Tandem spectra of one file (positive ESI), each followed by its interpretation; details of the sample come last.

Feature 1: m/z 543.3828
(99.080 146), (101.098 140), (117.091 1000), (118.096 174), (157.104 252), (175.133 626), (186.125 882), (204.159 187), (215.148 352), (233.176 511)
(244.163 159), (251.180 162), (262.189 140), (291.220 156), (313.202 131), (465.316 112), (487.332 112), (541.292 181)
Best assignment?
Candidate ion formulas, none certain: C29H55N2O5S+ (score 0.12, explains 88%). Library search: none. It comes off at 408 s.

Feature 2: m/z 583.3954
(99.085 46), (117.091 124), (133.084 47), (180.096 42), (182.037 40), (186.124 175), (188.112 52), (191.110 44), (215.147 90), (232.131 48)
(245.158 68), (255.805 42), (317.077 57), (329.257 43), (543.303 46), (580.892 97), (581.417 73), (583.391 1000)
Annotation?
No formula scored well. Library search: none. It comes off at 417 s.

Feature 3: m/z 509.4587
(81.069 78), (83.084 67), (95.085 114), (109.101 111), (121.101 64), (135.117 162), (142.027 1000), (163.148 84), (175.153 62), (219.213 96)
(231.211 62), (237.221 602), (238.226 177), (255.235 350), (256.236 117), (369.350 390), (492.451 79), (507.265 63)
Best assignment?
Composition C32H61O4+; not identified further. It comes off at 415 s.

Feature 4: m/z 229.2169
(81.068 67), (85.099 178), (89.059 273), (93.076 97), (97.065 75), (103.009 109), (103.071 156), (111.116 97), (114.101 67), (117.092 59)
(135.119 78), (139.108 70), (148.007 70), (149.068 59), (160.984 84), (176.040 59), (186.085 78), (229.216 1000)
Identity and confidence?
Ion C14H29O2+, likely [M+H]+ of C14H28O2; structure open. It comes off at 404 s.

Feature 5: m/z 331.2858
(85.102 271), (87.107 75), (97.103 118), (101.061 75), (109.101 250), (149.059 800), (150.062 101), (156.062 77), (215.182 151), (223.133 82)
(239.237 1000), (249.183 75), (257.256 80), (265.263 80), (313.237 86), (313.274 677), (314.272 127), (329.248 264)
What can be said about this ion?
A weak lead: MG 16:0, C19H38O4, [M+H]+. Estimated probability 0.56. It comes off at 419 s.
Peaks:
- 85.102 = C6H13+
- 97.103 = C7H13+
- 101.061 = C5H9O2+
- 109.101 = C8H13+
- 215.182 = C16H23+
- 239.237 = C16H31O+
- 313.274 = C19H37O3+

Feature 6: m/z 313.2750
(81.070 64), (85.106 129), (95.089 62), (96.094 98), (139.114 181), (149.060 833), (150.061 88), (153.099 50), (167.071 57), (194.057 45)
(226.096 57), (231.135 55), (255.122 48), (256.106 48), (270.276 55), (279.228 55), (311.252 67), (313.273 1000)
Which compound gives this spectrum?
Composition C19H37O3+; not identified further. A better scan would help confirm this. It comes off at 412 s.

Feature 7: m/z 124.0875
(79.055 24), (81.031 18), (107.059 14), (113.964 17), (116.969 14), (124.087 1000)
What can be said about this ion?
Ion C6H10N3+, likely [M+H]+ of C6H9N3; structure open. It comes off at 411 s.

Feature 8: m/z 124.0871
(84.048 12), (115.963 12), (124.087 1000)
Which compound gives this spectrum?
Composition C6H10N3+; not identified further. A better scan would help confirm this. It comes off at 421 s.

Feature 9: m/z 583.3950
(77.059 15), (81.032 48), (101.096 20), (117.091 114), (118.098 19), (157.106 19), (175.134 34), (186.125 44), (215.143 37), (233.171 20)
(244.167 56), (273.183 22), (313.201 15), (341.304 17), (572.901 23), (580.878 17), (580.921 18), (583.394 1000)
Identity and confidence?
Fragments with one fitting formula: 118.098 C4H12N3O+, 77.059 C3H9O2+. No formula scored well. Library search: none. It comes off at 419 s.

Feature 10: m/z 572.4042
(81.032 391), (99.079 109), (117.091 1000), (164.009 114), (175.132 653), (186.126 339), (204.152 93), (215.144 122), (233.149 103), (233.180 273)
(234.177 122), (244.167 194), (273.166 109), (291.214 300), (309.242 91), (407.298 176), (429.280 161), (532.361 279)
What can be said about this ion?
Candidate ion formulas, none certain: C33H54N3O5+ (score 0.10, explains 90%). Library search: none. It comes off at 420 s.

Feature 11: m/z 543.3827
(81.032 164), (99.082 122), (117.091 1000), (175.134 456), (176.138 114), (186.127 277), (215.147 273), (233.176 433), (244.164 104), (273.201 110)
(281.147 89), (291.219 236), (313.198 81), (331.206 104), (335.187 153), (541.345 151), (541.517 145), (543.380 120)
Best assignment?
No formula scored well. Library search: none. It comes off at 407 s.

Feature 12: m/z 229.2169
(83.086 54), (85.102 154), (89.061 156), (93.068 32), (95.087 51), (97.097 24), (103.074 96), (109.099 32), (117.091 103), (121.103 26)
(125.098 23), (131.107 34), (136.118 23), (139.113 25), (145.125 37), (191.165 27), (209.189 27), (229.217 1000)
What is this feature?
Ion C14H29O2+, likely [M+H]+ of C14H28O2; structure open. Estimated probability 0.95. It comes off at 407 s.
Peaks:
- 83.086 = C6H11+
- 85.102 = C6H13+
- 95.087 = C7H11+
- 103.074 = C5H11O2+
- 117.091 = C6H13O2+
- 121.103 = C9H13+
- 131.107 = C7H15O2+
- 229.217 = C14H29O2+ precursor

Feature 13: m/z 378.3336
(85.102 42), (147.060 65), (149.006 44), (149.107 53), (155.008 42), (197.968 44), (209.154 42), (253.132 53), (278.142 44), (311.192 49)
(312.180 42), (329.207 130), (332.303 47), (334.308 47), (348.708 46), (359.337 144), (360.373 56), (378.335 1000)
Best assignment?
Composition C22H45NNaO2+; not identified further. Another ion of the same compound would help confirm this. It comes off at 415 s.

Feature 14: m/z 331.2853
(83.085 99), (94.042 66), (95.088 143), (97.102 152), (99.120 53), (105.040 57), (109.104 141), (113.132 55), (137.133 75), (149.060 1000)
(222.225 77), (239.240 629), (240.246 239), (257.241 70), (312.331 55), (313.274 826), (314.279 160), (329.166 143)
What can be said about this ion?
Composition C19H39O4+; not identified further. It comes off at 413 s.

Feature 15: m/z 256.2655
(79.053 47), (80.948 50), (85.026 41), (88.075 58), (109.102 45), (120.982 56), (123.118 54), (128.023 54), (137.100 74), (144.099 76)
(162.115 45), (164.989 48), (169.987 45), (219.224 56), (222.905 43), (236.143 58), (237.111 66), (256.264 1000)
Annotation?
Ion formula probably C16H34NO+. A better scan would help confirm this. It comes off at 411 s.

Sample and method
Organism or sample type: Homo sapiens
MS platform: impact
Sample metadata: time: day 2; method: C18 reverse phase, ESI positive, Maxis Impact HD; extract: ethanol-water (9:1); clinical group: healthy; material: feces
Study: Malawi Legume Study
